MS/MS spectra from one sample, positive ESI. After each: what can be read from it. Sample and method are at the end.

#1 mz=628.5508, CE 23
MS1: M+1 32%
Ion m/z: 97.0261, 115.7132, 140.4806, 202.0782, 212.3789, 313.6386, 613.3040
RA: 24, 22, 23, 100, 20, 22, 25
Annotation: Best ion formula, uncertain: C37H74NO6+. Much of the strong signal is not assigned to this ion. Elutes at 13.4 min.

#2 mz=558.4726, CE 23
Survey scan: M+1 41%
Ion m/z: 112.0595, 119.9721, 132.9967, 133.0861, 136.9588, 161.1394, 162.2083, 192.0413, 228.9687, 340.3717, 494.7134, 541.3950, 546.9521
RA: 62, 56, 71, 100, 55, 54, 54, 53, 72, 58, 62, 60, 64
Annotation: Best ion formula, uncertain: C32H64NO6+. This scan alone may not settle the call. Much of the strong signal is not assigned to this ion. Elutes at 13.4 min.

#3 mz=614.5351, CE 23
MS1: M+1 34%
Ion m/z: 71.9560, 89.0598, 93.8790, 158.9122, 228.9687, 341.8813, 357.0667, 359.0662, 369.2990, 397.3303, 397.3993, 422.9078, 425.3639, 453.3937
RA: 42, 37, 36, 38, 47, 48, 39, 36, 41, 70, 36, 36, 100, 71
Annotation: Ion formula C36H72NO6+; adduct and structure open. Much of the strong signal is not assigned to this ion. Elutes at 13.4 min.

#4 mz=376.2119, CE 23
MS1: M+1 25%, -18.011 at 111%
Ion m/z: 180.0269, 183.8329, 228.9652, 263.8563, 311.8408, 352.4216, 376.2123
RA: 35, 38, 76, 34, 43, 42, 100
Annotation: Best ion formula, uncertain: C21H30NO5+. This scan alone may not settle the call. Much of the strong signal is not assigned to this ion. Elutes at 13.4 min.

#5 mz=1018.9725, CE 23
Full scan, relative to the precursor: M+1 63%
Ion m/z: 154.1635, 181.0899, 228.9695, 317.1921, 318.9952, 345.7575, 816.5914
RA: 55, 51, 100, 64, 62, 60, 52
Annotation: Best ion formula, uncertain: C65H128NO6+. Much of the strong signal is not assigned to this ion. Elutes at 13.4 min.

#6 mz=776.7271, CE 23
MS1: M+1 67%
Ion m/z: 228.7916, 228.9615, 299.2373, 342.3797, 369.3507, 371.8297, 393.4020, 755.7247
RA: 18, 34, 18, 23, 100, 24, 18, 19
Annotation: Tentatively the lipid CE 26:3 (C53H90O2, [M+NH4]+). Elutes at 13.5 min.

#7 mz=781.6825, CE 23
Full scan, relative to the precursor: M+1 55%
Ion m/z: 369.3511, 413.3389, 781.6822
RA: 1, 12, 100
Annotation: Tentatively the lipid CE 26:3 (C53H90O2, [M+Na]+). This ion alone may not settle the call. Estimated probability 0.69. Elutes at 13.5 min.
Assigned peaks: m/z 369.3511 C27H45+; m/z 413.3389 C26H46NaO2+; m/z 781.6822 C53H90NaO2+ precursor

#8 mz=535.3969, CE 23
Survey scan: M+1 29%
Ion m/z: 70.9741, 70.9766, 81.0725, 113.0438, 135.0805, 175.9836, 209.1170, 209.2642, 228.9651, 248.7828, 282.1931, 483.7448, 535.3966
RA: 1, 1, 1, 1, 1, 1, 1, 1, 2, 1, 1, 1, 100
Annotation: Best ion formula, uncertain: C30H56NaO6+. This ion alone may not settle the call. Elutes at 13.5 min.

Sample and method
Organism or sample type: Homo sapiens
Acquired on: Thermo Orbitrap Exploris 240
Preparation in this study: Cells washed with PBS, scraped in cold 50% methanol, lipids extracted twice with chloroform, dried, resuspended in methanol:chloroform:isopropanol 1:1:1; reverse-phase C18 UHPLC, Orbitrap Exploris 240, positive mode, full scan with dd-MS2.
Run details: treatment: HCMV infection (TB40/E-GFP); time: 72 hours post infection; material: cultured fibroblast cells; strain: HFF-hTERT fibroblasts; sample source: Primary human fibroblast cells (HFF)
Data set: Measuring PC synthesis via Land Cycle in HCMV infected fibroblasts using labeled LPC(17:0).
